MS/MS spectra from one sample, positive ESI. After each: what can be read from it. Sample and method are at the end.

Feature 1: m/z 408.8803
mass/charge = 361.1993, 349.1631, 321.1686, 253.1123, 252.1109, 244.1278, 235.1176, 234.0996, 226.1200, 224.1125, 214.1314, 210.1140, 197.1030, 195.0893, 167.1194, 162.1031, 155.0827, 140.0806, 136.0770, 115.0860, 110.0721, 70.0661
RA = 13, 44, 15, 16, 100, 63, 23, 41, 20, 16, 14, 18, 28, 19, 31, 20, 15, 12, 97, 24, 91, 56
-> Low-mass fragments fit 115.0860 C5H11N2O+, 70.0661 C4H8N+. No confident formula. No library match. RT 2.4 min.

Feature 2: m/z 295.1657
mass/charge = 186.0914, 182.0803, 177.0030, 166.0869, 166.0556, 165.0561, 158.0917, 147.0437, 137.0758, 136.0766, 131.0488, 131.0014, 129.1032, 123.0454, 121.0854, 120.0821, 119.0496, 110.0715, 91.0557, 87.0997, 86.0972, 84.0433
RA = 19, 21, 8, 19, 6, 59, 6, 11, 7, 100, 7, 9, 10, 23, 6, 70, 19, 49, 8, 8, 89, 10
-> Tentatively H-Leu-Tyr-OH, CC(C)CC(N)C(=O)NC(Cc1ccc(O)cc1)C(=O)O or a related isomer (C15H22N2O4, [M+H]+). RT 2.4 min.
Assigned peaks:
- 186.0914 C12H12NO+
- 182.0803 C9H12NO3+
- 166.0869 C9H12NO2+
- 165.0561 C9H9O3+
- 147.0437 C9H7O2+
- 136.0766 C8H10NO+
- 131.0488 C9H7O+
- 129.1032 C6H13N2O+
- 123.0454 C7H7O2+
- 120.0821 C8H10N+
- 119.0496 C8H7O+
- 91.0557 C7H7+
- 86.0972 C5H12N+
- 84.0433 C4H6NO+
Ranked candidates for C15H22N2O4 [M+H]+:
- 0.55 H-Leu-Tyr-OH, CC(C)CC(N)C(=O)NC(Cc1ccc(O)cc1)C(=O)O
- 0.09 Ile-Tyr, CCC(C)C(N)C(=O)NC(Cc1ccc(O)cc1)C(=O)O
- 0.36 none of these

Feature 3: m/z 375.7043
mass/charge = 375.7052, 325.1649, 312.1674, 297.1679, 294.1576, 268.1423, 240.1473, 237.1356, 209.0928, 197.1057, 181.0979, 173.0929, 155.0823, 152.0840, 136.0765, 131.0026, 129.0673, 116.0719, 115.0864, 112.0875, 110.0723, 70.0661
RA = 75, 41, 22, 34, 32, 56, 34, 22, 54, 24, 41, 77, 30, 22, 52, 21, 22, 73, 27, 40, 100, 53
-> Low-mass fragments fit 116.0719 C5H10NO2+, 115.0864 C5H11N2O+, 70.0661 C4H8N+. No confident formula. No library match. RT 2.3 min.

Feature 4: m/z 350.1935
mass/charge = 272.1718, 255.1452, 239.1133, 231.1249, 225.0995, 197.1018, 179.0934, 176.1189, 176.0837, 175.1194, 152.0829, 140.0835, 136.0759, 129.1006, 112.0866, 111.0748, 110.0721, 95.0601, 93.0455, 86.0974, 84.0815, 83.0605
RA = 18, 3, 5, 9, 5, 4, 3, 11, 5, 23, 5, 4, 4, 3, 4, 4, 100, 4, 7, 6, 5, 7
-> Low-mass fragments fit 86.0974 C5H12N+, 84.0815 C5H10N+. No confident formula. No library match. RT 2.4 min.

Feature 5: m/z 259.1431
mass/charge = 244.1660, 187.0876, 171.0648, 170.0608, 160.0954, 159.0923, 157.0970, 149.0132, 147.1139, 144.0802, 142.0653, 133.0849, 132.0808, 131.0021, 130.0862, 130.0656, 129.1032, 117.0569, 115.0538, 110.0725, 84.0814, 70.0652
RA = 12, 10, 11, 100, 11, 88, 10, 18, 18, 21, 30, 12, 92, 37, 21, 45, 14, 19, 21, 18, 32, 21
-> Low-mass fragments fit 84.0814 C5H10N+, 70.0652 C4H8N+. Formula candidates: C15H19N2O2+ (score 0.44, explains 77%). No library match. RT 2.4 min.

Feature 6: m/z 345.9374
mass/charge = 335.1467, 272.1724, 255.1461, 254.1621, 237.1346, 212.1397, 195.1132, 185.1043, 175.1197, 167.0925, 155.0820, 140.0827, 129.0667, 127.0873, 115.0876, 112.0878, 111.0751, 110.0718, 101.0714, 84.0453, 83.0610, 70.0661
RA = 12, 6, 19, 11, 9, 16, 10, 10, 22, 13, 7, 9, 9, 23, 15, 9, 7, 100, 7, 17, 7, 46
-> Low-mass fragments fit 115.0876 C5H11N2O+, 101.0714 C4H9N2O+, 84.0453 C4H6NO+, 70.0661 C4H8N+. No confident formula. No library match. RT 2.4 min.

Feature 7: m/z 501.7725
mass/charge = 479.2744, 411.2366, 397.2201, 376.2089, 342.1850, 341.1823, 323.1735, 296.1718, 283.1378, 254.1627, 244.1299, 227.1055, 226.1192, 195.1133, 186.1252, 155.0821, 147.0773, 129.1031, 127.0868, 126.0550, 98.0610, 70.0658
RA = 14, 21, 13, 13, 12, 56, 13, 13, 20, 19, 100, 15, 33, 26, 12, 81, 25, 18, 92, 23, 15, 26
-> Low-mass fragments fit 70.0658 C4H8N+. No confident formula. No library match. RT 2.3 min.

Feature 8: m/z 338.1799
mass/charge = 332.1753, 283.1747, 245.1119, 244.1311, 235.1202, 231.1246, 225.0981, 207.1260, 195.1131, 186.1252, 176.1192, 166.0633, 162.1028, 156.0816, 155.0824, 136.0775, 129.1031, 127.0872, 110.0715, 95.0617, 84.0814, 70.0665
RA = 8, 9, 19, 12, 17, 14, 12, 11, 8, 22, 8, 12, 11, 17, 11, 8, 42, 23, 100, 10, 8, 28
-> Low-mass fragments fit 95.0617 C5H7N2+, 84.0814 C5H10N+, 70.0665 C4H8N+. No confident formula. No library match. RT 2.4 min.

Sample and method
Source: Homo sapiens
Instrument: maXis
Extract: methanol
Time: time point 6
Material: saliva
Data set: SEED - Saliva Metabolomics
Tags: SEED, Saliva
